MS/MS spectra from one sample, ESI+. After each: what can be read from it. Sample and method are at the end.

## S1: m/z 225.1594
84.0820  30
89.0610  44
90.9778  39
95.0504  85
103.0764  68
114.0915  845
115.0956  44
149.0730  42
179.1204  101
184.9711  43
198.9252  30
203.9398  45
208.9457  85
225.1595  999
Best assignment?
Ion formula probably C12H21N2O2+. Elutes at 89 s.
Annotated peaks: m/z 225.1595 C12H21N2O2+ precursor; m/z 179.1204 C10H15N2O+ loss of C2H6O; m/z 114.0915 C6H12NO+; m/z 103.0764 C5H11O2+; m/z 95.0504 C6H7O+

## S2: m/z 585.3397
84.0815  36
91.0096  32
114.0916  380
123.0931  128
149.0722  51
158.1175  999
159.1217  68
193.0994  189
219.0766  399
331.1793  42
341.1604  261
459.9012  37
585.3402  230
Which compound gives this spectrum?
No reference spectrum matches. Candidate ion formulas, none certain: C29H49N2O10+ (87% of fragment height). Low-mass fragments fit 123.0931 C7H11N2+. Elutes at 97 s.

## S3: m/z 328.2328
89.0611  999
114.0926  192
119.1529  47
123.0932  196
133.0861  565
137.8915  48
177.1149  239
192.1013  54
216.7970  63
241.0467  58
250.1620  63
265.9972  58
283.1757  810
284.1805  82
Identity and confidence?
Ion formula probably C14H34NO7+. Class: Organooxygen compounds. Elutes at 97 s.
Annotated peaks: m/z 283.1757 C12H27O7+ loss of C2H7N; m/z 133.0861 C6H13O3+; m/z 89.0611 C4H9O2+

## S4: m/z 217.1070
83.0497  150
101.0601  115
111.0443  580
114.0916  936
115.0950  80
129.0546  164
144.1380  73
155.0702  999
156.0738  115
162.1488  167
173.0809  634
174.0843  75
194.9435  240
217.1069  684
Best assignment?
Ion formula probably C10H17O5+. Class: Carboxylic acids and derivatives. Elutes at 93 s.
Annotated peaks: m/z 217.1069 C10H17O5+ precursor; m/z 173.0809 C8H13O4+ loss of C2H4O; m/z 129.0546 C6H9O3+ loss of C4H8O2; m/z 111.0443 C6H7O2+; m/z 101.0601 C5H9O2+; m/z 83.0497 C5H7O+

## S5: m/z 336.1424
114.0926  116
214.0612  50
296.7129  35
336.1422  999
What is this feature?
Likely formula C16H19N5O2 ([M+Na]+, ion C16H19N5NaO2+). This scan alone may not settle the call. Elutes at 94 s.
Annotated peaks: m/z 336.1422 C16H19N5NaO2+ precursor; m/z 114.0926 C6H12NO+

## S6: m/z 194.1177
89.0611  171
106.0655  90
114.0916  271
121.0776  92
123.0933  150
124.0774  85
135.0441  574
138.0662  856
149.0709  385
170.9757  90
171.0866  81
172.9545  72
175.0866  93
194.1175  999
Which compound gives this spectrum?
Ion formula probably C11H16NO2+. Elutes at 101 s.
Annotated peaks: m/z 194.1175 C11H16NO2+ precursor; m/z 135.0441 C8H7O2+ loss of C3H9N; m/z 124.0774 C7H10NO+ loss of C4H6O; m/z 114.0916 C6H12NO+ loss of C5H4O; m/z 106.0655 C7H8N+ loss of C4H8O2

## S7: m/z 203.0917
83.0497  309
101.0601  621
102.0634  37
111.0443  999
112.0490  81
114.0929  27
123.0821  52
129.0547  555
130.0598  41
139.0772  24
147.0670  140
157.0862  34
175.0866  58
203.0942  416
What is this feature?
Likely formula C9H14O5 ([M+H]+, ion C9H15O5+). Elutes at 98 s.
Annotated peaks: m/z 203.0942 C9H15O5+ precursor; m/z 147.0670 C6H11O4+ loss of C3H4O; m/z 129.0547 C6H9O3+ loss of C3H6O2; m/z 123.0821 C8H11O+ loss of CH4O4; m/z 111.0443 C6H7O2+ loss of C3H8O3; m/z 101.0601 C5H9O2+; m/z 83.0497 C5H7O+
Ranked candidates: 9% 6-(2,3-dihydroxypropoxy)-6-oxohexanoic acid, O=C(O)CCCCC(=O)OCC(O)CO as [M+H-H2O]+; 3% 6-(oxiran-2-ylmethoxy)-6-oxohexanoic acid, O=C(O)CCCCC(=O)OCC1CO1 as [M+H]+; 3% O=C1CCCCC(=O)OCC(O)CO1 as [M+H]+ (in silico); 85% none of these

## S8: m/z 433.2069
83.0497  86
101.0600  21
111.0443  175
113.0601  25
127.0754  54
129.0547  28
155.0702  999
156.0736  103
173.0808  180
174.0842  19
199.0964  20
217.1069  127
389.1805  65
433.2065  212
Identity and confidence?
Tentatively 1,4,7,14,17,20-hexaoxacyclohexacosane-8,13,21,26-tetrone, O=C1CCCCC(=O)OCCOCCOC(=O)CCCCC(=O)OCCOCCO1 (C20H32O10, [M+H]+). Class: Carboxylic acids and derivatives. Elutes at 96 s.
Annotated peaks: m/z 433.2065 C20H33O10+ precursor; m/z 389.1805 C18H29O9+ loss of C2H4O; m/z 217.1069 C10H17O5+; m/z 173.0808 C8H13O4+; m/z 127.0754 C7H11O2+; m/z 111.0443 C6H7O2+; m/z 83.0497 C5H7O+
Ranked candidates for C20H32O10 [M+H]+: 67% 1,4,7,14,17,20-hexaoxacyclohexacosane-8,13,21,26-tetrone, O=C1CCCCC(=O)OCCOCCOC(=O)CCCCC(=O)OCCOCCO1; 33% none of these

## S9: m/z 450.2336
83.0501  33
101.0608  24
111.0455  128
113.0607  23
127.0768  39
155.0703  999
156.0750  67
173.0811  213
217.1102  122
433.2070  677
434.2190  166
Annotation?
[M+NH4]+ of C20H32O10, probably 1,4,7,14,17,20-hexaoxacyclohexacosane-8,13,21,26-tetrone, O=C1CCCCC(=O)OCCOCCOC(=O)CCCCC(=O)OCCOCCO1. Class: Carboxylic acids and derivatives. Elutes at 94 s.
Annotated peaks: m/z 433.2070 C20H33O10+ loss of NH3; m/z 173.0811 C8H13O4+; m/z 111.0455 C6H7O2+
Ranked candidates for C20H32O10 [M+NH4]+: 72% 1,4,7,14,17,20-hexaoxacyclohexacosane-8,13,21,26-tetrone, O=C1CCCCC(=O)OCCOCCOC(=O)CCCCC(=O)OCCOCCO1; 28% none of these

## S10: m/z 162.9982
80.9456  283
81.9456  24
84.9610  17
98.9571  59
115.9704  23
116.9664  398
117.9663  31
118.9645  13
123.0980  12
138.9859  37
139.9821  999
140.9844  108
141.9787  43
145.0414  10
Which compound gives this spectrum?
Reads as inorganic or metal-containing ion. Elutes at 90 s.

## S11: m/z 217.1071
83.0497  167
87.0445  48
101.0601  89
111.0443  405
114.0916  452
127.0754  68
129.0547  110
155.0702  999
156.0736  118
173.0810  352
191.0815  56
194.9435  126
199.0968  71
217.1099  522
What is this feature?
Ion formula probably C10H17O5+. Class: Carboxylic acids and derivatives. Elutes at 99 s.
Annotated peaks: m/z 217.1099 C10H17O5+ precursor; m/z 199.0968 C10H15O4+ loss of H2O; m/z 173.0810 C8H13O4+ loss of C2H4O; m/z 129.0547 C6H9O3+ loss of C4H8O2; m/z 127.0754 C7H11O2+ loss of C3H6O3; m/z 111.0443 C6H7O2+; m/z 101.0601 C5H9O2+; m/z 87.0445 C4H7O2+; m/z 83.0497 C5H7O+

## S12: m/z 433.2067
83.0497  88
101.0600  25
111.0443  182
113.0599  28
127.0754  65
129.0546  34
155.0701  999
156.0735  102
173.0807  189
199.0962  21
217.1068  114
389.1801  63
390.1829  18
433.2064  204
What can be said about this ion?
Tentatively 1,4,7,14,17,20-hexaoxacyclohexacosane-8,13,21,26-tetrone, O=C1CCCCC(=O)OCCOCCOC(=O)CCCCC(=O)OCCOCCO1 (C20H32O10, [M+H]+). Class: Carboxylic acids and derivatives. Elutes at 90 s.
Annotated peaks: m/z 433.2064 C20H33O10+ precursor; m/z 389.1801 C18H29O9+ loss of C2H4O; m/z 217.1068 C10H17O5+; m/z 173.0807 C8H13O4+; m/z 127.0754 C7H11O2+; m/z 111.0443 C6H7O2+; m/z 83.0497 C5H7O+
Ranked candidates for C20H32O10 [M+H]+: 67% 1,4,7,14,17,20-hexaoxacyclohexacosane-8,13,21,26-tetrone, O=C1CCCCC(=O)OCCOCCOC(=O)CCCCC(=O)OCCOCCO1; 33% none of these

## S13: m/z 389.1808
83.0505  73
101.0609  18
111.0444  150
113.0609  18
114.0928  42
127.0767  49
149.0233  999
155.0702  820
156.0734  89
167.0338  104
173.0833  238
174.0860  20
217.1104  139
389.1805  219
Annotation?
Tentatively 1,4,7,14,17-pentaoxacyclotricosane-8,13,18,23-tetrone, O=C1CCCCC(=O)OCCOC(=O)CCCCC(=O)OCCOCCO1 (C18H28O9, [M+H]+). Elutes at 92 s.
Annotated peaks: m/z 389.1805 C18H29O9+ precursor; m/z 173.0833 C8H13O4+; m/z 167.0338 C8H7O4+; m/z 149.0233 C8H5O3+; m/z 127.0767 C7H11O2+; m/z 111.0444 C6H7O2+; m/z 83.0505 C5H7O+
Ranked candidates for C18H28O9 [M+H]+: 64% 1,4,7,14,17-pentaoxacyclotricosane-8,13,18,23-tetrone, O=C1CCCCC(=O)OCCOC(=O)CCCCC(=O)OCCOCCO1; 36% none of these

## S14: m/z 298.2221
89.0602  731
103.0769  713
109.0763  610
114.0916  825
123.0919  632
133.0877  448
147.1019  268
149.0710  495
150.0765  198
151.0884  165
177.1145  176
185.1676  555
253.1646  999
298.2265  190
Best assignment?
Ion formula probably C13H32NO6+. This scan alone may not settle the call. Elutes at 101 s.
Annotated peaks: m/z 298.2265 C13H32NO6+ precursor; m/z 253.1646 C11H25O6+ loss of C2H7N; m/z 147.1019 C7H15O3+; m/z 133.0877 C6H13O3+; m/z 103.0769 C5H11O2+; m/z 89.0602 C4H9O2+

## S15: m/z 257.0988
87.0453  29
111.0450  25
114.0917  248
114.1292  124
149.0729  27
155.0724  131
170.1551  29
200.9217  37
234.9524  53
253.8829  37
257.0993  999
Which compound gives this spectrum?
The ion is C10H18NaO6+. This ion alone may not settle the call. Elutes at 92 s.

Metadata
Organism: Homo sapiens
Instrument: Q Exactive
Preparation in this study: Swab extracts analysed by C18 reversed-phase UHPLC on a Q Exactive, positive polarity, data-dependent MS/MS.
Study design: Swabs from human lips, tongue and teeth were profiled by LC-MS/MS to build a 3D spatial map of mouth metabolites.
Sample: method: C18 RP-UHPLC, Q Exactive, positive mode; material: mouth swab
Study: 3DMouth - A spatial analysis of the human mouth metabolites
